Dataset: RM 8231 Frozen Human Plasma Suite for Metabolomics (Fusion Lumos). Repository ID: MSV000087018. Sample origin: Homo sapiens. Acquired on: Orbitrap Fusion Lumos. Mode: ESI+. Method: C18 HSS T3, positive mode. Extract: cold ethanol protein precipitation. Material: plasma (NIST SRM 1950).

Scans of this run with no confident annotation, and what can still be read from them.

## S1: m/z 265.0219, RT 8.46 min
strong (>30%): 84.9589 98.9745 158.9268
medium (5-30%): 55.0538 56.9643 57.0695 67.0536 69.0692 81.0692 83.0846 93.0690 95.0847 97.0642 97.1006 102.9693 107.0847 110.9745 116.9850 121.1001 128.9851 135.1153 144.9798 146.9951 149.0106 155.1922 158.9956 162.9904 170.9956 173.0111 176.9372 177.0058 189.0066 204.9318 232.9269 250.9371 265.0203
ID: Reads as calcium adduct ion (CaC7H13O8+). A better scan would help confirm this. Confidence 0.81.

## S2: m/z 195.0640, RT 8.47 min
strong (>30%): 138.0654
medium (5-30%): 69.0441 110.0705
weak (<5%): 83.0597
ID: Tentative composition C10H11O4+. The call may need more than this one scan. Some main peaks are unassigned, so the spectrum may be mixed.

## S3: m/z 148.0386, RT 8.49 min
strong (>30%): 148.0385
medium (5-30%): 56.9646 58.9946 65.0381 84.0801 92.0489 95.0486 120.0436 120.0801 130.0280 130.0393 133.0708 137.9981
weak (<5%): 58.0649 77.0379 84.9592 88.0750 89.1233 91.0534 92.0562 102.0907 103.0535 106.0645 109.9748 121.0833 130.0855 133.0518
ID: Tentative composition C8H6NO2+. The call may need more than this one scan.

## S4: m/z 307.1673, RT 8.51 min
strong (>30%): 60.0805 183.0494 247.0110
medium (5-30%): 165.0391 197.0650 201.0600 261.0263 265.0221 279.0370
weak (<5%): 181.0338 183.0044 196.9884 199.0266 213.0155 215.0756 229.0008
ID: Fragments with one fitting formula: 60.0805 C3H10N+.

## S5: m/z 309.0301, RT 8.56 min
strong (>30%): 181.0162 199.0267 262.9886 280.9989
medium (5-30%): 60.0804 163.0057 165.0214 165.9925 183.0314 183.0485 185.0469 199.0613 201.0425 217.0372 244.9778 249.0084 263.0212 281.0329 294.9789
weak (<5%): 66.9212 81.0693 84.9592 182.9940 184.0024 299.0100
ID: Reads as iron adduct ion (FeC15H13N2O2+). Confidence 0.66.

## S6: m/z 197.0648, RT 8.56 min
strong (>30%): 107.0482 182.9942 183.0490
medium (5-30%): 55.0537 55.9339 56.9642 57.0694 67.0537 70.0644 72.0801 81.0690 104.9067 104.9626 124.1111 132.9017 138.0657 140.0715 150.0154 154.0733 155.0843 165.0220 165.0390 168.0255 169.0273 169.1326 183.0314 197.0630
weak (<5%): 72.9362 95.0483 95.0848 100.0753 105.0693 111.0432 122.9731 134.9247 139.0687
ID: Mass differences fit CH4O to 165.0390. Fragments with one fitting formula: 70.0644 C4H8N+. Commonly read as 70.0644 (proline immonium), though other structures fit.

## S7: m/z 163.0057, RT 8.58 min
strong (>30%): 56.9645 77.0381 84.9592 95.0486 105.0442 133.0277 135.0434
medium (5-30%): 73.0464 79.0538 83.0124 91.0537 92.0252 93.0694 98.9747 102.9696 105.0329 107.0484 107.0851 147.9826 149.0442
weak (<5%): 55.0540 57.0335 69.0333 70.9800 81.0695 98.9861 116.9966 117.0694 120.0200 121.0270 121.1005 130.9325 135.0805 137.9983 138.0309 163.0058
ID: Mass differences fit C6H6 to 84.9592. Fragments with one fitting formula: 83.0124 C4H3O2+.

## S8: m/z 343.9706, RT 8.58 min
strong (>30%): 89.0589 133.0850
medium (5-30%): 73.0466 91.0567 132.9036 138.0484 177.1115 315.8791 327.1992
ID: Fragments with one fitting formula: 133.0850 C6H13O3+, 89.0589 C4H9O2+. Commonly read as 133.0850 (polyethylene glycol unit), 89.0589 (polyethylene glycol unit), though other structures fit.

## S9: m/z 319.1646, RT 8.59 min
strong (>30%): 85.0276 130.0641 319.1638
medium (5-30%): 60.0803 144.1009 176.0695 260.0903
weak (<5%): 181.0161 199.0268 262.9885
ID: [M+H]+ of C17H22N2O4; best candidate, uncertain: C[N+](C)(C)CC(CC(=O)[O-])OC(=O)Cc1c[nH]c2ccccc12. Likely class: Indoles and derivatives. Confidence 0.62.
Possible structures for C17H22N2O4 [M+H]+ (probability): C[N+](C)(C)CC(CC(=O)[O-])OC(=O)Cc1c[nH]c2ccccc12 0.62; something else 0.38
Peak formulas, by exact mass: 319.1638 = C17H23N2O4+ (precursor); 260.0903 = C14H14NO4+ (C3H9N lost); 176.0695 = C10H10NO2+; 144.1009 = C7H14NO2+; 130.0641 = C9H8N+; 85.0276 = C4H5O2+; 60.0803 = C3H10N+

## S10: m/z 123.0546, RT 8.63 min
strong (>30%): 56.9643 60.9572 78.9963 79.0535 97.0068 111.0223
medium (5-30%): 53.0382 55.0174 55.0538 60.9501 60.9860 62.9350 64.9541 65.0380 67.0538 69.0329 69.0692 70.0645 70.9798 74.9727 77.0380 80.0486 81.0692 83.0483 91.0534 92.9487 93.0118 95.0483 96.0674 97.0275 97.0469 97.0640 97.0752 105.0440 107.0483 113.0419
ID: Tentative composition C6H7N2O+. A better scan would help confirm this. Some main peaks are unassigned, so the spectrum may be mixed.

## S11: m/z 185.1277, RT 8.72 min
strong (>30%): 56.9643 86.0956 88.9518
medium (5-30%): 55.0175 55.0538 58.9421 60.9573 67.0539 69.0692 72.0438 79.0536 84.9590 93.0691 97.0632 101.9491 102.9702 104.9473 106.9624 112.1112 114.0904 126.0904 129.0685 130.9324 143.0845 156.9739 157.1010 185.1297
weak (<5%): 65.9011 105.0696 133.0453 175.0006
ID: Ion formula C9H17N2O2+; adduct and structure open. Some main peaks are unassigned, so the spectrum may be mixed.

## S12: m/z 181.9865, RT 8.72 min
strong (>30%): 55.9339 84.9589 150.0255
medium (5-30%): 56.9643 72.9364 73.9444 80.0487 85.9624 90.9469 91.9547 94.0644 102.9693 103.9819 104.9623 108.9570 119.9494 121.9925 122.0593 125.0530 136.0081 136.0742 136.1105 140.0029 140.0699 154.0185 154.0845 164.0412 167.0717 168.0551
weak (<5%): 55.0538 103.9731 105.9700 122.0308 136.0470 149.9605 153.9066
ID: No confident match or formula.

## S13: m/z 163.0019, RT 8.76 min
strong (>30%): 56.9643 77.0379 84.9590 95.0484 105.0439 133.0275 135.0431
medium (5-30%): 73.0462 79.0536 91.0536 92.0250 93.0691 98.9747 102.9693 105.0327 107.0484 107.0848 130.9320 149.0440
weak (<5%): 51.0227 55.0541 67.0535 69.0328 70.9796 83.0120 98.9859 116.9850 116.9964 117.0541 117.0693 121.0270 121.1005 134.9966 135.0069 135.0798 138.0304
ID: Reads as calcium adduct ion (CaC2H7N2O4+). Confidence 0.62.

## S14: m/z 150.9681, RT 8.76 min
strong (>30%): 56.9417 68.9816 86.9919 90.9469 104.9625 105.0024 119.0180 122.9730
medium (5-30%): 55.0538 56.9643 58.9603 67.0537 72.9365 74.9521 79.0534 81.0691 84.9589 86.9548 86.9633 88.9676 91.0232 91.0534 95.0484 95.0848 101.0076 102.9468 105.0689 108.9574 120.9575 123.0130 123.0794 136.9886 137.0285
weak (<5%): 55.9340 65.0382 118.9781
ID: Reads as iron adduct ion (FeC2H7O4+). Confidence 0.97.

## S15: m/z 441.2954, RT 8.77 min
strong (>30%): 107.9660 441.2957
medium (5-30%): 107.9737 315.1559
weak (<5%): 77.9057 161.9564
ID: Tentative composition C26H42NaO4+.
